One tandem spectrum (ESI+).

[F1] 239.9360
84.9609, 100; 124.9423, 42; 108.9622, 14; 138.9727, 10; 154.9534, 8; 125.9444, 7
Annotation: Likely inorganic or metal-containing ion. Estimated probability 0.65. RT = 0.4 min

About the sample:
Source given for the study: cover crops
Preparation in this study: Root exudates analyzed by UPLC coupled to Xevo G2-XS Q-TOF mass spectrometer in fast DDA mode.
Study design: Root exudates of about 19 cover crop species were profiled by untapped LC-MS/MS in data-dependent acquisition mode. Each species has about three replicates, alongside pooled QC and blank samples. The design supports comparing exudate profiles between species.
Sample: material: root exudate
Study: CoverCrop RootExudates LCMS/MS DDA
Keywords: cover crops
